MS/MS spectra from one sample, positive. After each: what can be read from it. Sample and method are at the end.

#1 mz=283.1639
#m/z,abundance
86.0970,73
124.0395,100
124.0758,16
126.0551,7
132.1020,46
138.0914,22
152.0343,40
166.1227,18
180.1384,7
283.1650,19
Ion C14H23N2O4+, likely [M+H]+ of C14H22N2O4; structure open. Eluted at 4.4 min.
Peak assignments: m/z 86.0970 C5H12N+; m/z 124.0395 C6H6NO2+; m/z 124.0758 C7H10NO+; m/z 126.0551 C6H8NO2+; m/z 132.1020 C6H14NO2+; m/z 138.0914 C8H12NO+; m/z 152.0343 C7H6NO3+; m/z 166.1227 C10H16NO+; m/z 180.1384 C11H18NO+; m/z 283.1650 precursor

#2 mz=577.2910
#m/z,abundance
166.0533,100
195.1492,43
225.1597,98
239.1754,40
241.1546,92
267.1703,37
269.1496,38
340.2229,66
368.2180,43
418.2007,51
Not annotated. Eluted at 4.4 min.

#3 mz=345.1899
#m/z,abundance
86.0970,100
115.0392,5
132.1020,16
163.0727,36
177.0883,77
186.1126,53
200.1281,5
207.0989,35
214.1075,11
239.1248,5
Low-mass fragments fit 132.1020 C6H14NO2+, 115.0392 C5H7O3+, 86.0970 C5H12N+. Eluted at 4.3 min.

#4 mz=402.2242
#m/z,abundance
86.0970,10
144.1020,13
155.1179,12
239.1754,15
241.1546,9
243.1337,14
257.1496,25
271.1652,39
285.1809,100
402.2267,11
Ranked ion formulas (unconfirmed): C18H32N3O7+ (score 0.61, explains 100%). If right, neutral C18H31N3O7, [M+H]+. Assuming C18H32N3O7+: fragment formulas: 285.1809 C14H25N2O4+, 271.1652 C13H23N2O4+, 257.1496 C12H21N2O4+, 243.1337 C11H19N2O4+, 241.1546 C12H21N2O3+, 239.1754 C13H23N2O2+, 155.1179 C8H15N2O+, 144.1020 C7H14NO2+, 86.0970 C5H12N+. Eluted at 4.3 min.

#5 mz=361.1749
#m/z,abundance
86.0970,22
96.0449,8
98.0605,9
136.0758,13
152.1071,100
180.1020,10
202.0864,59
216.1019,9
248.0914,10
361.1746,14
Ion C19H25N2O5+, likely [M+H]+ of C19H24N2O5; structure open. Eluted at 4.4 min.
Peak assignments: m/z 86.0970 C5H12N+; m/z 96.0449 C5H6NO+; m/z 98.0605 C5H8NO+; m/z 136.0758 C8H10NO+; m/z 152.1071 C9H14NO+; m/z 180.1020 C10H14NO2+; m/z 202.0864 C12H12NO2+; m/z 216.1019 C13H14NO2+; m/z 248.0914 C13H14NO4+; m/z 361.1746 precursor

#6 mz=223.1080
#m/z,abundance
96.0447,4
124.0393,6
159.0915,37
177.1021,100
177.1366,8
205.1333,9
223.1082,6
Likely 3-methyl-2-(pyridine-2-carbonylamino)butanoic acid, CC(C)C(NC(=O)c1ccccn1)C(=O)O (C11H14N2O3, [M+H]+). Class: Carboxylic acids and derivatives. Eluted at 4.3 min.
Peak assignments: m/z 96.0447 C5H6NO+; m/z 124.0393 C6H6NO2+; m/z 159.0915 C10H11N2+; m/z 177.1021 C10H13N2O+; m/z 223.1082 precursor
Ranked candidates for C11H14N2O3 [M+H]+: 3-methyl-2-(pyridine-2-carbonylamino)butanoic acid, CC(C)C(NC(=O)c1ccccn1)C(=O)O: 75%; not listed: 25%

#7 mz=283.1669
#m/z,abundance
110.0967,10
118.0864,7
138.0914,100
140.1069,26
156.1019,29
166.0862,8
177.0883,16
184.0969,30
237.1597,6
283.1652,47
Best ion formula, uncertain: C14H23N2O4+. A better scan would help confirm this. Eluted at 4.3 min.
Peak assignments: m/z 110.0967 C7H12N+; m/z 118.0864 C5H12NO2+; m/z 138.0914 C8H12NO+; m/z 140.1069 C8H14NO+; m/z 156.1019 C8H14NO2+; m/z 166.0862 C9H12NO2+; m/z 184.0969 C9H14NO3+; m/z 237.1597 C13H21N2O2+; m/z 283.1652 precursor

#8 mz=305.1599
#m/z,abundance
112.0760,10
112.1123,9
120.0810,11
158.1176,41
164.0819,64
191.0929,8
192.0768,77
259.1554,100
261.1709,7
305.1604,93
Best ion formula, uncertain: C15H21N4O3+. Eluted at 4.4 min.
Peak assignments: m/z 112.0760 C6H10NO+; m/z 112.1123 C7H14N+; m/z 120.0810 C8H10N+; m/z 158.1176 C8H16NO2+; m/z 164.0819 C8H10N3O+; m/z 191.0929 C9H11N4O+; m/z 192.0768 C9H10N3O2+; m/z 259.1554 C14H19N4O+; m/z 261.1709 C14H21N4O+; m/z 305.1604 precursor

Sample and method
MS platform: Q Exactive
Run details: medium: iron-supplemented medium; extract: PPL SPE, acidified to pH 2; run type: medium control
Dataset: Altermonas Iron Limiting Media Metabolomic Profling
